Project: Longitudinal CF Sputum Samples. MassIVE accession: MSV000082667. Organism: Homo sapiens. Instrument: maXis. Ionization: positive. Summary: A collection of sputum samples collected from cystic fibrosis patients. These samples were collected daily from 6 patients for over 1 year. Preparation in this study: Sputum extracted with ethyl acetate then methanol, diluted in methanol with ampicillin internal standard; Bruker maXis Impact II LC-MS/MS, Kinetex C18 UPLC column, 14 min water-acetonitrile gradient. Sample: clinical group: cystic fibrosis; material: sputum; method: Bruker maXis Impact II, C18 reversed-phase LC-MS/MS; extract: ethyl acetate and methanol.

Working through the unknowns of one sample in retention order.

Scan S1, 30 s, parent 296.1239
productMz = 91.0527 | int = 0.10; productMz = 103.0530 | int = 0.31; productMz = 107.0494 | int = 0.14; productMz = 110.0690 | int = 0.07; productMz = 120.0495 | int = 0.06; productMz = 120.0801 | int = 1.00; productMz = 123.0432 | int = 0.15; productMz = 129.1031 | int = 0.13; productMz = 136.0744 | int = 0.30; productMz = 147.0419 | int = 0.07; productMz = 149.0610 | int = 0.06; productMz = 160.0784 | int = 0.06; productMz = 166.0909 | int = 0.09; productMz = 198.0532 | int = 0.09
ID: Small ions: 120.0801 C8H10N+, 107.0494 C7H7O+. No formula scored well. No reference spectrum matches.

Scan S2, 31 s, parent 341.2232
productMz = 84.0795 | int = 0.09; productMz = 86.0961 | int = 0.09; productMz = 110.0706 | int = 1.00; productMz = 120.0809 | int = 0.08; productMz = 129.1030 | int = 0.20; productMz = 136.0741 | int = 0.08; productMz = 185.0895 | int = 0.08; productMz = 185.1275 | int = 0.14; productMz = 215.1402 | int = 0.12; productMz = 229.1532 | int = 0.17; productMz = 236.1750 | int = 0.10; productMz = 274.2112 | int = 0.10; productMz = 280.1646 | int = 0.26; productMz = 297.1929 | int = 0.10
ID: Small ions: 120.0809 C8H10N+, 110.0706 C5H8N3+, 86.0961 C5H12N+. No formula scored well. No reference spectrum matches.

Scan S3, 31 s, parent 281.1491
productMz = 91.0547 | int = 0.59 | assignment = C7H7+; productMz = 103.0546 | int = 0.42 | assignment = C8H7+; productMz = 107.0498 | int = 0.12 | assignment = C7H7O+; productMz = 110.0720 | int = 0.19; productMz = 118.0627 | int = 0.13; productMz = 119.0493 | int = 0.26 | assignment = C8H7O+; productMz = 120.0808 | int = 1.00 | assignment = C8H10N+; productMz = 129.1060 | int = 0.17; productMz = 130.0634 | int = 0.19; productMz = 136.0744 | int = 0.64 | assignment = C8H10NO+; productMz = 137.0769 | int = 0.15; productMz = 172.0755 | int = 0.21 | assignment = C11H10NO+; productMz = 182.0605 | int = 0.22 | assignment = C12H8NO+; productMz = 200.0699 | int = 0.13 | assignment = C12H10NO2+
ID: [M+H]+ of C14H20N2O4; a weak lead is Tyrosyl-Valine, CC(C)C(NC(=O)C(N)Cc1ccc(O)cc1)C(=O)O or something close to it. Likely class: Carboxylic acids and derivatives.

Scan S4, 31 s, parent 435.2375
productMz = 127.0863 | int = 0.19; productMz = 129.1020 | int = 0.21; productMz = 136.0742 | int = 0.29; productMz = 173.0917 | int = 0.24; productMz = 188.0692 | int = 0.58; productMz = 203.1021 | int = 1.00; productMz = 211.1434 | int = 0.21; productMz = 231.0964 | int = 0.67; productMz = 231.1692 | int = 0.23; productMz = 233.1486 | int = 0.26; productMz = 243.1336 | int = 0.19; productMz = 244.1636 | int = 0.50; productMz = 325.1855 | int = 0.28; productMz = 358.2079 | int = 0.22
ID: Small ions: 173.0917 C7H13N2O3+, 129.1020 C6H13N2O+, 127.0863 C6H11N2O+. Tentative formulas, best first: C17H35N6O5S+ 0.13. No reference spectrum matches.

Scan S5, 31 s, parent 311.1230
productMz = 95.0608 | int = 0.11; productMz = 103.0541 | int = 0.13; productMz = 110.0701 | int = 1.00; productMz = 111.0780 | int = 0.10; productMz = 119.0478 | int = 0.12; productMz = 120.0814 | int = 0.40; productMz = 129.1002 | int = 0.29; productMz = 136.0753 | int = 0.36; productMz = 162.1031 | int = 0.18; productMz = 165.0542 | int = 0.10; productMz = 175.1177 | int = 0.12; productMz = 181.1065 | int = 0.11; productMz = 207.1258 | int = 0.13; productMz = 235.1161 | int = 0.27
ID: The ion is C14H19N2O6+. A better scan would help confirm this.

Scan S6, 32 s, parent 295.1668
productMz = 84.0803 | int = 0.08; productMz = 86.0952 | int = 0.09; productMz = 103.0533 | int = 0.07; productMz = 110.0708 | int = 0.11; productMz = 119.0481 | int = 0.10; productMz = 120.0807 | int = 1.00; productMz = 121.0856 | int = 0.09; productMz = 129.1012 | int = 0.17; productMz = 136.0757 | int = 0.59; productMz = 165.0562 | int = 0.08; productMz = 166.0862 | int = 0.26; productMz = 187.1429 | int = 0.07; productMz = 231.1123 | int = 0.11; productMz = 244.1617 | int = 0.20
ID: Small ions: 166.0862 C9H12NO2+, 136.0757 C8H10NO+, 120.0807 C8H10N+, 110.0708 C5H8N3+, 103.0533 C8H7+, 84.0803 C5H10N+. No formula scored well. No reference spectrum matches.

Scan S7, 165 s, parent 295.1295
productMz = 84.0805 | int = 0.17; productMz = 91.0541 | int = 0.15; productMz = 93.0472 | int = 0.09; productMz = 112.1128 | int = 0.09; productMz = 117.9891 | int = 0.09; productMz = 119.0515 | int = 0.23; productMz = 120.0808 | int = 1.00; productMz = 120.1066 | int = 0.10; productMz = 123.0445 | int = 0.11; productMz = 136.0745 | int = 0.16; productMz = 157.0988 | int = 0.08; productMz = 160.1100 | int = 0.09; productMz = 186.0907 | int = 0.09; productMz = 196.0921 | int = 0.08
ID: Small ions: 120.0808 C8H10N+, 91.0541 C7H7+, 84.0805 C5H10N+. No formula scored well. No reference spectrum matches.

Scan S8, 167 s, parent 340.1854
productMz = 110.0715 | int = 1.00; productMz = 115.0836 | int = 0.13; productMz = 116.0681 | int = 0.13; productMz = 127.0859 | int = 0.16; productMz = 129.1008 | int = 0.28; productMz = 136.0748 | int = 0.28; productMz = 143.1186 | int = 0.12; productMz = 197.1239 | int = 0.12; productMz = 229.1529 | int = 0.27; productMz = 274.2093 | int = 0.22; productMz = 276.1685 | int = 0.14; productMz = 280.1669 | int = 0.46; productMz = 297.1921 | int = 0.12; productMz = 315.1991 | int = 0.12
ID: Neutral losses: CH2O2 + H2O to 276.1685. Small ions: 127.0859 C6H11N2O+. Tentative formulas, best first: C16H26N3O5+ 0.09. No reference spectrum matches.

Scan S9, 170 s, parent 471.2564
productMz = 129.1011 | int = 0.07 | assignment = C6H13N2O+; productMz = 155.0811 | int = 0.08 | assignment = C7H11N2O2+; productMz = 181.0615 | int = 0.05; productMz = 186.0864 | int = 0.25 | assignment = C7H12N3O3+; productMz = 201.1221 | int = 0.05 | assignment = C9H17N2O3+; productMz = 215.1385 | int = 1.00 | assignment = C10H19N2O3+; productMz = 216.1429 | int = 0.15; productMz = 226.1161 | int = 0.06; productMz = 229.1310 | int = 0.08; productMz = 229.1546 | int = 0.09 | assignment = C11H21N2O3+; productMz = 257.1260 | int = 0.06; productMz = 268.0908 | int = 0.05; productMz = 286.1082 | int = 0.06; productMz = 329.1458 | int = 0.08
ID: Ion formula probably C20H35N6O7+. A better scan would help confirm this.

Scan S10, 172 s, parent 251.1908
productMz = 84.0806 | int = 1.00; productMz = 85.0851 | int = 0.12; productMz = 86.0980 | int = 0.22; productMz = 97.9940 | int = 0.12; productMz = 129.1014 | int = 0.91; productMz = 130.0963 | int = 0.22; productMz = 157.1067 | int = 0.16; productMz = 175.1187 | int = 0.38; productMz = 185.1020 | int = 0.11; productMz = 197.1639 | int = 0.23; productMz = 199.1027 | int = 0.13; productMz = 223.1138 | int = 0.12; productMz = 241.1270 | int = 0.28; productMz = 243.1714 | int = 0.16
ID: No formula scored well. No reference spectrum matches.

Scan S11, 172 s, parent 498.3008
productMz = 84.0806 | int = 0.12 | assignment = C5H10N+; productMz = 110.0711 | int = 0.22 | assignment = C5H8N3+; productMz = 129.1045 | int = 0.23; productMz = 213.0901 | int = 0.18 | assignment = C14H13O2+; productMz = 223.1183 | int = 0.12 | assignment = C10H15N4O2+; productMz = 231.1696 | int = 0.13 | assignment = C11H23N2O3+; productMz = 240.1409 | int = 0.24; productMz = 243.1294 | int = 0.12 | assignment = C6H19N4O6+; productMz = 251.1157 | int = 0.26 | assignment = C14H13N5+•; productMz = 268.1418 | int = 0.58; productMz = 286.1499 | int = 0.20 | assignment = C11H20N5O4+; productMz = 364.1909 | int = 0.13; productMz = 399.2337 | int = 0.61 | assignment = C17H31N6O5+; productMz = 498.3048 | int = 1.00 | assignment = C22H40N7O6+ precursor
ID: Ion C22H40N7O6+, likely [M+H]+ of C22H39N7O6; structure open. A better scan would help confirm this.
Structure candidates for C22H39N7O6 [M+H]+, most likely first: 0.10 CC(C)CC(NC(=O)C(CCCNC(=N)N)NC(=O)C1CCC(=O)N1)C(=O)NC(C(=O)O)C(C)C (in silico); 0.04 CCC(C)C(NC(=O)C(CCCNC(=N)N)NC(=O)C1CCC(=O)N1)C(=O)NC(C(=O)O)C(C)C (in silico); 0.86 something else

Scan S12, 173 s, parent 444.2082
productMz = 86.0971 | int = 0.43 | assignment = C5H12N+; productMz = 129.1037 | int = 0.35; productMz = 132.1006 | int = 0.21; productMz = 133.0614 | int = 0.37 | assignment = C4H9N2O3+; productMz = 187.1060 | int = 0.29; productMz = 197.1264 | int = 0.25 | assignment = C8H15N5O+•; productMz = 199.0708 | int = 0.24 | assignment = C8H11N2O4+; productMz = 201.1239 | int = 0.25; productMz = 203.1391 | int = 0.24 | assignment = C9H19N2O3+; productMz = 215.1411 | int = 0.37 | assignment = C13H17N3+•; productMz = 229.1145 | int = 0.22 | assignment = C5H17N4O6+; productMz = 229.1530 | int = 1.00; productMz = 243.1342 | int = 0.32 | assignment = C11H19N2O4+; productMz = 282.1391 | int = 0.22 | assignment = C8H20N5O6+
ID: Ion formula probably C18H30N5O8+. The call may need more than this one scan.
Structure candidates for C18H29N5O8 [M+H]+, most likely first: 0.11 CC(C)C(NC(=O)C1CCCN1C(=O)C(N)CC(N)=O)C(=O)NC(CC(=O)O)C(=O)O (in silico); 0.89 something else

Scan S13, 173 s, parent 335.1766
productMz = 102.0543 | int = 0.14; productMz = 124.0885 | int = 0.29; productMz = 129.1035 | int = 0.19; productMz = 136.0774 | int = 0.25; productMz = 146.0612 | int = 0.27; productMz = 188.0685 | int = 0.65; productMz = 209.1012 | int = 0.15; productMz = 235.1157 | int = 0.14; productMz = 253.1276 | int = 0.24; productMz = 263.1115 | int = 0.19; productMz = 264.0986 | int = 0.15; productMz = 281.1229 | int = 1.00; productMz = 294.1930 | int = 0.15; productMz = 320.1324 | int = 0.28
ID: Small ions: 102.0543 C4H8NO2+. No formula scored well. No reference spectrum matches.

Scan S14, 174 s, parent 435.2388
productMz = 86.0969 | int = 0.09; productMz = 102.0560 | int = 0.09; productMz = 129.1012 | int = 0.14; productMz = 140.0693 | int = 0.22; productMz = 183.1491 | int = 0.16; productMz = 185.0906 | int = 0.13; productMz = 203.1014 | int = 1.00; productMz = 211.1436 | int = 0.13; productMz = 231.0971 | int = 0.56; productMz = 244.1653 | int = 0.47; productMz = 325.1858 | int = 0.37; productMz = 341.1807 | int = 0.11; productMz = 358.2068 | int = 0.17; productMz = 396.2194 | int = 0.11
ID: Reads as magnesium adduct ion (MgC15H38N3O8Na+).

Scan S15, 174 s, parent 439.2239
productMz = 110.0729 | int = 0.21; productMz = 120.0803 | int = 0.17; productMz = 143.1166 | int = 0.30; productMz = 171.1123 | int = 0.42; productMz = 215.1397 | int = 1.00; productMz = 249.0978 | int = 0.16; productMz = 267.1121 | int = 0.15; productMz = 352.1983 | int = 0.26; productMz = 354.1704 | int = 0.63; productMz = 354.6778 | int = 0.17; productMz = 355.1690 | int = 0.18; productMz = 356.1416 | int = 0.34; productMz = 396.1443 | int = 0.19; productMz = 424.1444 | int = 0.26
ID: Small ions: 171.1123 C8H15N2O2+, 120.0803 C8H10N+. No formula scored well. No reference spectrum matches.

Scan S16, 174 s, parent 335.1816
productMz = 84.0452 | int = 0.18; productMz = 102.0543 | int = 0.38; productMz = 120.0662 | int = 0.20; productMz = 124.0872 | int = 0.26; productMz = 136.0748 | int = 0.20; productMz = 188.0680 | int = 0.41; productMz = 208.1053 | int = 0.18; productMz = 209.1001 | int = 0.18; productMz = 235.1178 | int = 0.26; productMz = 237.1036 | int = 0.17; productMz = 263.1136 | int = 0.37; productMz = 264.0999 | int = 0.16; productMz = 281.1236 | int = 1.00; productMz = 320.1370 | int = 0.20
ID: Small ions: 102.0543 C4H8NO2+. No formula scored well. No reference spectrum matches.

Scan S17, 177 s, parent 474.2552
productMz = 86.0983 | int = 0.84; productMz = 110.0714 | int = 0.30 | assignment = C5H8N3+; productMz = 120.0781 | int = 0.28; productMz = 132.1016 | int = 0.31 | assignment = C6H14NO2+; productMz = 181.0592 | int = 0.34 | assignment = C6H7N5O2+•; productMz = 186.1265 | int = 0.27 | assignment = C13H16N+; productMz = 198.0748 | int = 0.61 | assignment = C9H12NO4+; productMz = 201.1217 | int = 0.49; productMz = 215.1016 | int = 0.35 | assignment = C9H15N2O4+; productMz = 215.1382 | int = 1.00 | assignment = C10H19N2O3+; productMz = 217.0820 | int = 0.40 | assignment = C8H13N2O5+; productMz = 229.1179 | int = 0.30 | assignment = C10H17N2O4+; productMz = 232.1290 | int = 0.42 | assignment = C9H18N3O4+; productMz = 243.1313 | int = 0.47 | assignment = C9H17N5O3+•
ID: Ion C20H36N5O8+, likely [M+H]+ of C20H35N5O8; structure open.

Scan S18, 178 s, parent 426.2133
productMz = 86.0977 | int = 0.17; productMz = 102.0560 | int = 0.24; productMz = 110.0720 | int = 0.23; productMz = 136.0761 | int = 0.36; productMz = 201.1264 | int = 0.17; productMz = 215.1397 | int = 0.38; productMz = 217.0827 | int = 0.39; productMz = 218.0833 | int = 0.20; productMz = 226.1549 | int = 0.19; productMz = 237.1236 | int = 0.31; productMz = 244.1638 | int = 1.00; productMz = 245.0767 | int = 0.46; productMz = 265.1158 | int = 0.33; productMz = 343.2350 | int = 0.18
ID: No formula scored well. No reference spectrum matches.

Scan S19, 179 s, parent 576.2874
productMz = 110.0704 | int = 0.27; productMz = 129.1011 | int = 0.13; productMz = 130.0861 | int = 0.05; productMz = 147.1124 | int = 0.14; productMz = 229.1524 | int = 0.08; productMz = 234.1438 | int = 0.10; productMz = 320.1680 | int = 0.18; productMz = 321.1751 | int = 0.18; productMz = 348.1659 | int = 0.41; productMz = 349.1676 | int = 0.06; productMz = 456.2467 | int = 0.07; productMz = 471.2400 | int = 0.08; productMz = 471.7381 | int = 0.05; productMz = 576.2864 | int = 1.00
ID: Small ions: 147.1124 C6H15N2O2+, 130.0861 C6H12NO2+, 110.0704 C5H8N3+. No formula scored well. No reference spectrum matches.

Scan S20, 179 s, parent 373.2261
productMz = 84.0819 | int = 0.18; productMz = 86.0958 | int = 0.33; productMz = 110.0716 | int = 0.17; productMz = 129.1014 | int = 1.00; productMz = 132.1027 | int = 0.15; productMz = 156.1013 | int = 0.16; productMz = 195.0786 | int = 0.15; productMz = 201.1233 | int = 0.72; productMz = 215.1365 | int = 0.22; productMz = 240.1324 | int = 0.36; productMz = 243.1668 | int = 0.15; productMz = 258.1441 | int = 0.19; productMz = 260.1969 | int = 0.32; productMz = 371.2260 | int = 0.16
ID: Small ions: 156.1013 C8H14NO2+, 86.0958 C5H12N+. No formula scored well. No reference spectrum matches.

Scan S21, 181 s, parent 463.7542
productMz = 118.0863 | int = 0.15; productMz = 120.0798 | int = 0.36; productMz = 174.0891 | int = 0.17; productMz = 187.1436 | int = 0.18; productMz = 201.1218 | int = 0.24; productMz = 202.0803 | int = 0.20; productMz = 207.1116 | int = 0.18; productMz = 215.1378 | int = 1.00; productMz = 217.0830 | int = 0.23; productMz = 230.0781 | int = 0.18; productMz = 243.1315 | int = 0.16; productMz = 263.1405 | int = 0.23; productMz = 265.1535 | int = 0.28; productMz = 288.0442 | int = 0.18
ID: Small ions: 118.0863 C5H12NO2+. No formula scored well. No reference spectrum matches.

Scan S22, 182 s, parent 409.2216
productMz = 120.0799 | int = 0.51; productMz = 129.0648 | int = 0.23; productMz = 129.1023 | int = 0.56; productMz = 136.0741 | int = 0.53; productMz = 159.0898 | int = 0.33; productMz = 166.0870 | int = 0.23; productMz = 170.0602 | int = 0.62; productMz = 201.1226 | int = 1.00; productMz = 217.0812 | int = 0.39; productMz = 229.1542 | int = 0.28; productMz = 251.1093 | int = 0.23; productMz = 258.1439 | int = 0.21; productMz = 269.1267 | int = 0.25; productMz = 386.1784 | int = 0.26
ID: Small ions: 129.1023 C6H13N2O+, 120.0799 C8H10N+. No formula scored well. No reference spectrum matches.

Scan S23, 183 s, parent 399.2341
productMz = 110.0721 | int = 0.26; productMz = 120.0819 | int = 0.13; productMz = 129.1015 | int = 0.15 | assignment = C6H13N2O+; productMz = 136.0734 | int = 0.16; productMz = 209.0904 | int = 0.12 | assignment = C8H11N5O2+•; productMz = 215.1372 | int = 0.25; productMz = 229.1175 | int = 0.14 | assignment = C10H17N2O4+; productMz = 229.1540 | int = 0.21 | assignment = C11H21N2O3+; productMz = 251.1153 | int = 0.14; productMz = 268.1409 | int = 0.17 | assignment = C13H20N2O4+•; productMz = 286.1490 | int = 0.96; productMz = 287.1547 | int = 0.16; productMz = 382.2101 | int = 0.11; productMz = 399.2332 | int = 1.00 | assignment = C17H31N6O5+ precursor
ID: Ion C17H31N6O5+, likely [M+H]+ of C17H30N6O5; structure open. A better scan would help confirm this.

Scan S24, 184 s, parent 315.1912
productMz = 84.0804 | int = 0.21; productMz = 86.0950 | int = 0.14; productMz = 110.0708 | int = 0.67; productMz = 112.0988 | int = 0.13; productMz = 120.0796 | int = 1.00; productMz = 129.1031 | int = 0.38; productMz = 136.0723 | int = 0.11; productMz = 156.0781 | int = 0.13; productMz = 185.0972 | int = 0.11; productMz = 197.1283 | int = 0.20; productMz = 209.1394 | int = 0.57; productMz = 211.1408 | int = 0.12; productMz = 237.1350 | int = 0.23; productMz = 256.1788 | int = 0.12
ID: Ion formula probably C15H27N2O5+. A better scan would help confirm this.

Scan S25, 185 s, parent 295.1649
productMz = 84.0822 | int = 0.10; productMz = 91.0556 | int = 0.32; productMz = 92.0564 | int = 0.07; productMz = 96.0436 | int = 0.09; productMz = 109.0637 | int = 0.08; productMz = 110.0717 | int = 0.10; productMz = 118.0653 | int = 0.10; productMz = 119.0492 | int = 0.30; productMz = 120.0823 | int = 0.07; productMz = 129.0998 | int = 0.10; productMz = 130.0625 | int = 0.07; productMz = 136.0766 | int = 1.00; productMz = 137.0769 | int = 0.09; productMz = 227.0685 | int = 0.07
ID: Ion C15H23N2O4+, likely [M+H]+ of C15H22N2O4; structure open.

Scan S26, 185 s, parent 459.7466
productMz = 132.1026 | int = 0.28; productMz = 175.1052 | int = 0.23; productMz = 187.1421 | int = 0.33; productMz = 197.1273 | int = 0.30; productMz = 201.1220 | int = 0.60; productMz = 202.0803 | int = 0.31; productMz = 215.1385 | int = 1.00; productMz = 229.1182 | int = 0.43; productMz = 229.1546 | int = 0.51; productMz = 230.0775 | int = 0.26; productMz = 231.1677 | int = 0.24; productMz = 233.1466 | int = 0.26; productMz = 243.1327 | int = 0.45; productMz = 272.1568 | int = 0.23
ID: No formula scored well. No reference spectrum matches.

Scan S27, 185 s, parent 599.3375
productMz = 155.0802 | int = 0.43 | assignment = C7H11N2O2+; productMz = 183.1478 | int = 0.22 | assignment = C10H19N2O+; productMz = 211.1427 | int = 0.23 | assignment = C11H19N2O2+; productMz = 229.1525 | int = 0.24; productMz = 243.1376 | int = 0.21 | assignment = C16H19O2+; productMz = 256.1285 | int = 0.22 | assignment = C11H18N3O4+; productMz = 284.1258 | int = 0.94 | assignment = C15H16N4O2+•; productMz = 369.2166 | int = 0.26; productMz = 370.2068 | int = 0.20; productMz = 397.2062 | int = 0.89 | assignment = C18H29N4O6+; productMz = 482.2941 | int = 0.25; productMz = 486.2532 | int = 0.42 | assignment = C21H36N5O8+; productMz = 487.2517 | int = 0.27 | assignment = C22H37N3O9+•; productMz = 599.3380 | int = 1.00 | assignment = C27H47N6O9+ precursor
ID: Ion C27H47N6O9+, likely [M+H]+ of C27H46N6O9; structure open.

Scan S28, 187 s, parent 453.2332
productMz = 86.0973 | int = 0.14; productMz = 110.0722 | int = 0.29; productMz = 119.0518 | int = 0.08; productMz = 120.0812 | int = 0.26 | assignment = C8H10N+; productMz = 129.1033 | int = 0.16; productMz = 136.0752 | int = 1.00 | assignment = C8H10NO+; productMz = 166.0844 | int = 0.11 | assignment = C7H10N4O+•; productMz = 173.1263 | int = 0.66; productMz = 174.1306 | int = 0.08; productMz = 181.1078 | int = 0.27 | assignment = C8H13N4O+; productMz = 201.1220 | int = 0.19 | assignment = C9H17N2O3+; productMz = 209.1037 | int = 0.15; productMz = 236.0918 | int = 0.15 | assignment = C12H14NO4+; productMz = 253.1154 | int = 0.10
ID: [M+H]+ of C21H32N4O7; a weak lead is CC(C)CC(NC(=O)C(N)CO)C(=O)NC(Cc1ccc(O)cc1)C(=O)NC(C)C(=O)O or something close to it. Likely class: Polypeptides.
Structure candidates for C21H32N4O7 [M+H]+, most likely first: 0.16 CC(C)CC(NC(=O)C(N)CO)C(=O)NC(Cc1ccc(O)cc1)C(=O)NC(C)C(=O)O; 0.04 CCC(C)C(NC(=O)C(N)CO)C(=O)NC(Cc1ccc(O)cc1)C(=O)NC(C)C(=O)O (in silico); 0.80 something else

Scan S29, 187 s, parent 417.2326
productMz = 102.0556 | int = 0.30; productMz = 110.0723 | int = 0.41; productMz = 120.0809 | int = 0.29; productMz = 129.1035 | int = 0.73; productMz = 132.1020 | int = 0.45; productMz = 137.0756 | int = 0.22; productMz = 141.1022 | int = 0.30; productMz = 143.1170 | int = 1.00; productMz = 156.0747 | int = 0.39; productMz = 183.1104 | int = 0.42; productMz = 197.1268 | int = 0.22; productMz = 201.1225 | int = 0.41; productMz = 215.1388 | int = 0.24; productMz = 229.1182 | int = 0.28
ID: Small ions: 141.1022 C7H13N2O+, 132.1020 C6H14NO2+, 120.0809 C8H10N+. No formula scored well. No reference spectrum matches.
